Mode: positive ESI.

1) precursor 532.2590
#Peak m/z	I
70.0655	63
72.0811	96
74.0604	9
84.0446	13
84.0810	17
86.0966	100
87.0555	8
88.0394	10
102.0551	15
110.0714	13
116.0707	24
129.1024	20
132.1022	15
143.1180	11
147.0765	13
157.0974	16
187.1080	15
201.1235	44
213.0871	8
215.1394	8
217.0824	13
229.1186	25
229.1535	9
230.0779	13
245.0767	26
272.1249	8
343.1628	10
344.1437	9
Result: C22H38N5O10+; most likely C22H37N5O10 as [M+H]+. No structure assigned. A better scan would help confirm this. Retention time: 1.7 min.
Peaks:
- 70.0655: C4H8N+
- 72.0811: C4H10N+
- 74.0604: C3H8NO+
- 84.0446: C4H6NO+
- 84.0810: C5H10N+
- 86.0966: C5H12N+
- 87.0555: C3H7N2O+
- 88.0394: C3H6NO2+
- 102.0551: C4H8NO2+
- 110.0714: C5H8N3+
- 116.0707: C5H10NO2+
- 129.1024: C6H13N2O+
- 132.1022: C6H14NO2+
- 143.1180: C7H15N2O+
- 147.0765: C5H11N2O3+
- 157.0974: C7H13N2O2+
- 187.1080: C8H15N2O3+
- 201.1235: C9H17N2O3+
- 213.0871: C9H13N2O4+
- 215.1394: C10H19N2O3+
- 217.0824: C8H13N2O5+
- 229.1186: C10H17N2O4+
- 230.0779: C8H12N3O5+
- 245.0767: C9H13N2O6+
- 272.1249: C11H18N3O5+
- 343.1628: C14H23N4O6+

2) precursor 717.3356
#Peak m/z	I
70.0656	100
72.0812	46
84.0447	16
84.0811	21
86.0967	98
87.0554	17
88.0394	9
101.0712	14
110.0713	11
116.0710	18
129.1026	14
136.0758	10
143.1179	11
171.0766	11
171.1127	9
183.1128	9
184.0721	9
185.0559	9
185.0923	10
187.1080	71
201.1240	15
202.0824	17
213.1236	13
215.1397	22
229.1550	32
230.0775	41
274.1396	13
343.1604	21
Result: Fragments with one fitting formula: 171.0766 C7H11N2O3+, 129.1026 C6H13N2O+, 116.0710 C5H10NO2+, 101.0712 C4H9N2O+, 88.0394 C3H6NO2+, 87.0554 C3H7N2O+, 86.0967 C5H12N+, 84.0811 C5H10N+, 84.0447 C4H6NO+, 72.0812 C4H10N+, 70.0656 C4H8N+. Possible markers: 84.0811 (lysine or pipecolate immonium), 84.0447 (glutamate or glutamine fragment), 70.0656 (proline immonium). Retention time: 1.8 min.

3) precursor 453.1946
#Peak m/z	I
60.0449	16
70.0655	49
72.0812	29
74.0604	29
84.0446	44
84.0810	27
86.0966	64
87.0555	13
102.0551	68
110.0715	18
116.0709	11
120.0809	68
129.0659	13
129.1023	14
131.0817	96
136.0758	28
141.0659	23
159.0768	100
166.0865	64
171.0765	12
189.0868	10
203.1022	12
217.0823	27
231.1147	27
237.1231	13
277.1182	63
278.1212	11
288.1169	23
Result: C18H30N4NaO8+; most likely C18H30N4O8 as [M+Na]+. No structure assigned. Another ion of the same compound would help confirm this. Retention time: 1.7 min.
Peaks:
- 60.0449: C2H6NO+
- 70.0655: C4H8N+
- 72.0812: C4H10N+
- 74.0604: C3H8NO+
- 84.0446: C4H6NO+
- 84.0810: C5H10N+
- 86.0966: C5H12N+
- 87.0555: C3H7N2O+
- 102.0551: C4H8NO2+
- 110.0715: C5H8N3+
- 116.0709: C5H10NO2+
- 129.0659: C5H9N2O2+
- 129.1023: C6H13N2O+
- 131.0817: C5H11N2O2+
- 136.0758: C8H10NO+
- 141.0659: C6H9N2O2+
- 159.0768: C6H11N2O3+
- 166.0865: C9H12NO2+
- 171.0765: C7H11N2O3+
- 189.0868: C7H13N2O4+
- 203.1022: C8H15N2O4+
- 217.0823: C8H13N2O5+
- 237.1231: C12H17N2O3+
- 277.1182: C14H17N2O4+
- 288.1169: C9H19N3NaO6+

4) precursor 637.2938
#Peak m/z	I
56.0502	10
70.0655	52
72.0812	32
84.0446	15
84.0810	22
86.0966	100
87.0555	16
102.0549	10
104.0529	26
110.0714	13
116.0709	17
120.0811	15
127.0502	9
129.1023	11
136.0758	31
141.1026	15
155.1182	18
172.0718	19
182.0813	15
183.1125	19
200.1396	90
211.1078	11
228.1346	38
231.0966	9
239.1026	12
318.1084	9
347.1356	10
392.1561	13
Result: Fragments with one fitting formula: 141.1026 C7H13N2O+, 127.0502 C5H7N2O2+, 116.0709 C5H10NO2+, 102.0549 C4H8NO2+, 87.0555 C3H7N2O+, 86.0966 C5H12N+, 84.0810 C5H10N+, 84.0446 C4H6NO+, 72.0812 C4H10N+, 70.0655 C4H8N+, 56.0502 C3H6N+. Possible markers: 84.0810 (lysine or pipecolate immonium), 84.0446 (glutamate or glutamine fragment), 70.0655 (proline immonium). Candidate ion formulas, none certain: C26H45N4O14+ (95% of fragment height). Retention time: 1.8 min.

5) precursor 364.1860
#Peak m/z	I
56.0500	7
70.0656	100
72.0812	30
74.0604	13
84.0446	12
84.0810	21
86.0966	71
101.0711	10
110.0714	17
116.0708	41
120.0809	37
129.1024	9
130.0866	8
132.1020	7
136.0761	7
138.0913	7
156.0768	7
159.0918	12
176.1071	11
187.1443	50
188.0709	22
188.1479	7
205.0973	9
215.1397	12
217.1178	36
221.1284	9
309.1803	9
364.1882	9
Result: Ion formula probably C16H27N3NaO5+. Another ion of the same compound would help confirm this. Retention time: 1.7 min.
Peaks:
- 56.0500: C3H6N+
- 70.0656: C4H8N+
- 72.0812: C4H10N+
- 74.0604: C3H8NO+
- 84.0446: C4H6NO+
- 84.0810: C5H10N+
- 86.0966: C5H12N+
- 101.0711: C4H9N2O+
- 110.0714: C5H8N3+
- 116.0708: C5H10NO2+
- 129.1024: C6H13N2O+
- 130.0866: C6H12NO2+
- 132.1020: C6H14NO2+
- 136.0761: C8H10NO+
- 138.0913: C8H12NO+
- 156.0768: C6H10N3O2+
- 159.0918: C10H11N2+
- 176.1071: C11H14NO+
- 187.1443: C9H19N2O2+
- 188.0709: C11H10NO2+
- 205.0973: C11H13N2O2+
- 217.1178: C9H17N2O4+
- 221.1284: C12H17N2O2+
- 364.1882: C16H27N3NaO5+ precursor

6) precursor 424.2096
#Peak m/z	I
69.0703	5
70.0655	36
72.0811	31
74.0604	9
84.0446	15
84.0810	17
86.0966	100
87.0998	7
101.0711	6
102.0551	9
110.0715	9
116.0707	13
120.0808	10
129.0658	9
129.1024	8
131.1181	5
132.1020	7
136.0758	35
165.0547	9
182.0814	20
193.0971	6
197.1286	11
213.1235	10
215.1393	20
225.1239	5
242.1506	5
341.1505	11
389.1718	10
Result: [M+H]+ of C20H29N3O7; a weak lead is Glu-Leu-Tyr, CC(C)CC(NC(=O)C(N)CCC(=O)O)C(=O)NC(Cc1ccc(O)cc1)C(=O)O or something close to it. Class: Polypeptides. Retention time: 1.8 min.
Peaks:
- 69.0703: C5H9+
- 70.0655: C4H8N+
- 72.0811: C4H10N+
- 74.0604: C3H8NO+
- 84.0446: C4H6NO+
- 84.0810: C5H10N+
- 86.0966: C5H12N+
- 101.0711: C4H9N2O+
- 102.0551: C4H8NO2+
- 110.0715: C5H8N3+
- 116.0707: C5H10NO2+
- 129.0658: C5H9N2O2+
- 129.1024: C6H13N2O+
- 131.1181: C6H15N2O+
- 132.1020: C6H14NO2+
- 136.0758: C8H10NO+
- 165.0547: C9H9O3+
- 182.0814: C9H12NO3+
- 193.0971: C10H13N2O2+
- 197.1286: C10H17N2O2+
- 213.1235: C10H17N2O3+
- 215.1393: C10H19N2O3+
- 225.1239: C11H17N2O3+
- 242.1506: C11H20N3O3+
- 341.1505: C19H21N2O4+ (loss of CH9NO3)
- 389.1718: C20H25N2O6+ (loss of H2O + NH3)
Candidates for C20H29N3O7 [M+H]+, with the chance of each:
- Glu-Leu-Tyr, CC(C)CC(NC(=O)C(N)CCC(=O)O)C(=O)NC(Cc1ccc(O)cc1)C(=O)O: 0.07
- Leu-Glu-Tyr, CC(C)CC(N)C(=O)NC(CCC(=O)O)C(=O)NC(Cc1ccc(O)cc1)C(=O)O: 0.05
- Glu-Ile-Tyr, CCC(C)C(NC(=O)C(N)CCC(=O)O)C(=O)NC(Cc1ccc(O)cc1)C(=O)O: 0.04
- Ile-Glu-Tyr, CCC(C)C(N)C(=O)NC(CCC(=O)O)C(=O)NC(Cc1ccc(O)cc1)C(=O)O: 0.03
- something else: 0.81

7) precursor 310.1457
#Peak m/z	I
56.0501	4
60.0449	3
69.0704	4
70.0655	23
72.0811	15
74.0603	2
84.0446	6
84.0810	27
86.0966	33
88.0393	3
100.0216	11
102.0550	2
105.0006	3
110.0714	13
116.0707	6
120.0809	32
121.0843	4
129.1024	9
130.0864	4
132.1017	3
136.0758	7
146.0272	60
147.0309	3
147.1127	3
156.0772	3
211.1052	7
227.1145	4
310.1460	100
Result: Fragments with one fitting formula: 116.0707 C5H10NO2+, 86.0966 C5H12N+, 84.0810 C5H10N+, 84.0446 C4H6NO+, 72.0811 C4H10N+, 70.0655 C4H8N+, 69.0704 C5H9+, 56.0501 C3H6N+. Possible markers: 86.0966 (leucine or isoleucine immonium), 84.0810 (lysine or pipecolate immonium), 70.0655 (proline immonium). Retention time: 1.8 min.

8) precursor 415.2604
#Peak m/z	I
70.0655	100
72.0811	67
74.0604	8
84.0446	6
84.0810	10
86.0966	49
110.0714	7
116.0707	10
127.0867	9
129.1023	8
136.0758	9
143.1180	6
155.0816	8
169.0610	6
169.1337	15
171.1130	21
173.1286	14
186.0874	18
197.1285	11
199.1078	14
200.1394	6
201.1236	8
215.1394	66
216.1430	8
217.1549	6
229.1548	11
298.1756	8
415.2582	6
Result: Fragments with one fitting formula: 169.0610 C7H9N2O3+, 116.0707 C5H10NO2+, 86.0966 C5H12N+, 84.0810 C5H10N+, 84.0446 C4H6NO+, 74.0604 C3H8NO+, 72.0811 C4H10N+, 70.0655 C4H8N+. Possible markers: 86.0966 (leucine or isoleucine immonium), 70.0655 (proline immonium). Candidate ion formulas, none certain: C24H35N2O4+ (89% of fragment height). Retention time: 1.8 min.

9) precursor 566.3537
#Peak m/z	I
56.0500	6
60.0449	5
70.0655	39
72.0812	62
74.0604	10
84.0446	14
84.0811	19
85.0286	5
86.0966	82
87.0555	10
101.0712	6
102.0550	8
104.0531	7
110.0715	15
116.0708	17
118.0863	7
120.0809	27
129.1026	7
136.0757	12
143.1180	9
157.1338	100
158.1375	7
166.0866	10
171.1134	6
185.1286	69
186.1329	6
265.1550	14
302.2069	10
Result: Fragments with one fitting formula: 129.1026 C6H13N2O+, 118.0863 C5H12NO2+, 116.0708 C5H10NO2+, 102.0550 C4H8NO2+, 101.0712 C4H9N2O+, 87.0555 C3H7N2O+, 86.0966 C5H12N+, 84.0811 C5H10N+, 84.0446 C4H6NO+, 74.0604 C3H8NO+, 72.0812 C4H10N+, 70.0655 C4H8N+, 60.0449 C2H6NO+, 56.0500 C3H6N+. Possible markers: 86.0966 (leucine or isoleucine immonium), 84.0811 (lysine or pipecolate immonium), 70.0655 (proline immonium). Candidate ion formulas, none certain: C28H48N5O7+ (97% of fragment height). Retention time: 1.8 min.

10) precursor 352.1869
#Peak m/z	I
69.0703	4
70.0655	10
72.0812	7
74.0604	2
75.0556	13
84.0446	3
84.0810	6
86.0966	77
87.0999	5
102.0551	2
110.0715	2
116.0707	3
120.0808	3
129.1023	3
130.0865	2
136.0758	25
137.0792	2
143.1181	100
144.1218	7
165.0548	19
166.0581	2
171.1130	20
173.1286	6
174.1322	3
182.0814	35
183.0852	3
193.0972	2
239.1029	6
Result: [M+H]+ of C17H25N3O5; a weak lead is Gly-Ile-Tyr, CCC(C)C(NC(=O)CN)C(=O)NC(Cc1ccc(O)cc1)C(=O)O or something close to it. Retention time: 1.8 min.
Peaks:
- 70.0655: C4H8N+
- 72.0812: C4H10N+
- 75.0556: C2H7N2O+
- 84.0810: C5H10N+
- 86.0966: C5H12N+
- 136.0758: C8H10NO+
- 143.1181: C7H15N2O+
- 165.0548: C9H9O3+
- 171.1130: C8H15N2O2+
- 173.1286: C8H17N2O2+
- 182.0814: C9H12NO3+
- 239.1029: C11H15N2O4+
Candidates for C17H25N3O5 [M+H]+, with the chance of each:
- Gly-Leu-Tyr, CC(C)CC(NC(=O)CN)C(=O)NC(Cc1ccc(O)cc1)C(=O)O: 0.07
- Gly-Ile-Tyr, CCC(C)C(NC(=O)CN)C(=O)NC(Cc1ccc(O)cc1)C(=O)O: 0.06
- Ile-Gly-Tyr, CCC(C)C(N)C(=O)NCC(=O)NC(Cc1ccc(O)cc1)C(=O)O: 0.06
- Leu-Gly-Tyr, CC(C)CC(N)C(=O)NCC(=O)NC(Cc1ccc(O)cc1)C(=O)O: 0.05
- something else: 0.76

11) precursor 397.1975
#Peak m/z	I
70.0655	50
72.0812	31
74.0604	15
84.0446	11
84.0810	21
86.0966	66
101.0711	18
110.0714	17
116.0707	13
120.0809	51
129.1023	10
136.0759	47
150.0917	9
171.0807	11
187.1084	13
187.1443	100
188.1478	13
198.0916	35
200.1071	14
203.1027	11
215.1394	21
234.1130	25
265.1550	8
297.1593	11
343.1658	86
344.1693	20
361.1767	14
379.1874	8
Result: C19H29N2O7+; most likely C19H28N2O7 as [M+H]+. No structure assigned. A better scan would help confirm this. Retention time: 1.7 min.
Peaks:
- 70.0655: C4H8N+
- 72.0812: C4H10N+
- 74.0604: C3H8NO+
- 84.0446: C4H6NO+
- 84.0810: C5H10N+
- 86.0966: C5H12N+
- 101.0711: C4H9N2O+
- 116.0707: C5H10NO2+
- 129.1023: C6H13N2O+
- 136.0759: C8H10NO+
- 150.0917: C9H12NO+
- 171.0807: C12H11O+
- 187.1084: C8H15N2O3+
- 187.1443: C9H19N2O2+
- 198.0916: C13H12NO+
- 200.1071: C13H14NO+
- 203.1027: C8H15N2O4+
- 215.1394: C10H19N2O3+
- 234.1130: C13H16NO3+
- 265.1550: C14H21N2O3+
- 297.1593: C18H21N2O2+
- 343.1658: C19H23N2O4+ (loss of 3 H2O)
- 361.1767: C19H25N2O5+ (loss of 2 H2O)
- 379.1874: C19H27N2O6+ (loss of H2O)

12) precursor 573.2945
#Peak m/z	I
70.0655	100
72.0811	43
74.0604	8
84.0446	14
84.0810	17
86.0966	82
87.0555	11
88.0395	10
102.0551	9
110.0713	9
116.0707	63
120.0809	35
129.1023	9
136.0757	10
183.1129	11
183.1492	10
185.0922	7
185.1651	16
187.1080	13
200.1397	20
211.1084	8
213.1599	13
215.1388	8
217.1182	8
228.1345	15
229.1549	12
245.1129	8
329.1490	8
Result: Fragments with one fitting formula: 116.0707 C5H10NO2+, 102.0551 C4H8NO2+, 88.0395 C3H6NO2+, 87.0555 C3H7N2O+, 86.0966 C5H12N+, 84.0810 C5H10N+, 84.0446 C4H6NO+, 74.0604 C3H8NO+, 72.0811 C4H10N+, 70.0655 C4H8N+. Possible markers: 86.0966 (leucine or isoleucine immonium), 84.0810 (lysine or pipecolate immonium), 70.0655 (proline immonium). Retention time: 1.8 min.

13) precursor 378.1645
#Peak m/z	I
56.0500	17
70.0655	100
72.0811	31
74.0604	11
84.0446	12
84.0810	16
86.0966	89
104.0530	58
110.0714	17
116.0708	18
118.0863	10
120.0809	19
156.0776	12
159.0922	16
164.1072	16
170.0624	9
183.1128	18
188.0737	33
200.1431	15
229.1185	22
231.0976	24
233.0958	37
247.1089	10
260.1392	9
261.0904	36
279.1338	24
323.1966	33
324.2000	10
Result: Ion formula probably C18H24N3O6+. Another ion of the same compound would help confirm this. Retention time: 1.7 min.
Peaks:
- 56.0500: C3H6N+
- 70.0655: C4H8N+
- 72.0811: C4H10N+
- 74.0604: C3H8NO+
- 84.0446: C4H6NO+
- 84.0810: C5H10N+
- 86.0966: C5H12N+
- 110.0714: C5H8N3+
- 116.0708: C5H10NO2+
- 118.0863: C5H12NO2+
- 156.0776: C6H10N3O2+
- 159.0922: C10H11N2+
- 164.1072: C10H14NO+
- 183.1128: C9H15N2O2+
- 200.1431: C14H18N+
- 229.1185: C10H17N2O4+
- 231.0976: C9H15N2O5+
- 233.0958: C17H13O+
- 247.1089: C13H15N2O3+
- 260.1392: C14H18N3O2+
- 261.0904: C16H11N3O+•
- 279.1338: C14H19N2O4+ (loss of C4H5NO2)

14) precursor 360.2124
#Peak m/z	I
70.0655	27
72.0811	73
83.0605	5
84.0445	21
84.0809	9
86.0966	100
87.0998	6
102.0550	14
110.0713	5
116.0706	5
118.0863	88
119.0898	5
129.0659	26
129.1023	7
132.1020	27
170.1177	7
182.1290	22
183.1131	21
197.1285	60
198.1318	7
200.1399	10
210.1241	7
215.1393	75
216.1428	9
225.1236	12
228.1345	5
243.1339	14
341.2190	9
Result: [M+H]+ of C16H29N3O6; a weak lead is Glu-Ile-Val, CCC(C)C(NC(=O)C(N)CCC(=O)O)C(=O)NC(C(=O)O)C(C)C or something close to it. Retention time: 1.7 min.
Peaks:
- 70.0655: C4H8N+
- 72.0811: C4H10N+
- 83.0605: C4H7N2+
- 84.0445: C4H6NO+
- 84.0809: C5H10N+
- 86.0966: C5H12N+
- 102.0550: C4H8NO2+
- 110.0713: C5H8N3+
- 116.0706: C5H10NO2+
- 118.0863: C5H12NO2+
- 129.0659: C5H9N2O2+
- 129.1023: C6H13N2O+
- 132.1020: C6H14NO2+
- 170.1177: C9H16NO2+
- 182.1290: C9H16N3O+
- 183.1131: C9H15N2O2+
- 197.1285: C10H17N2O2+
- 200.1399: C9H18N3O2+
- 210.1241: C10H16N3O2+
- 215.1393: C10H19N2O3+
- 225.1236: C11H17N2O3+
- 228.1345: C10H18N3O3+
- 243.1339: C11H19N2O4+
Candidates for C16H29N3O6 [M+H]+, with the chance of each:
- Glu-Ile-Val, CCC(C)C(NC(=O)C(N)CCC(=O)O)C(=O)NC(C(=O)O)C(C)C: 0.34
- Glu-Leu-Val, CC(C)CC(NC(=O)C(N)CCC(=O)O)C(=O)NC(C(=O)O)C(C)C: 0.09
- something else: 0.57

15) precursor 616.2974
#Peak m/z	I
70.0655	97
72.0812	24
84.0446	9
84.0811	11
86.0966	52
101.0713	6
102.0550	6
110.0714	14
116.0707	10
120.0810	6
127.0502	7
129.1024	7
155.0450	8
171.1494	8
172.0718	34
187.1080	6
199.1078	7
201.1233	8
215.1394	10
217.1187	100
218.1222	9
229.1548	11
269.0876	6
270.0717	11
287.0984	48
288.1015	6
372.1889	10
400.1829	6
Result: C25H42N7O11+; most likely C25H41N7O11 as [M+H]+. No structure assigned. A better scan would help confirm this. Retention time: 1.8 min.
Peaks:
- 70.0655: C4H8N+
- 72.0812: C4H10N+
- 84.0446: C4H6NO+
- 84.0811: C5H10N+
- 86.0966: C5H12N+
- 101.0713: C4H9N2O+
- 102.0550: C4H8NO2+
- 110.0714: C5H8N3+
- 116.0707: C5H10NO2+
- 127.0502: C5H7N2O2+
- 129.1024: C6H13N2O+
- 155.0450: C6H7N2O3+
- 171.1494: C9H19N2O+
- 172.0718: C6H10N3O3+
- 187.1080: C8H15N2O3+
- 199.1078: C9H15N2O3+
- 201.1233: C9H17N2O3+
- 215.1394: C10H19N2O3+
- 229.1548: C11H21N2O3+
- 270.0717: C10H12N3O6+

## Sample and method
Sample origin: Mus musculus
Mass spectrometer: Q Exactive
Method: C18 UHPLC, Q Exactive, positive mode
Strain: C57BL/6N
Material: feces
Title: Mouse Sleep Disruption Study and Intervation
Tags: Sleep Disruption
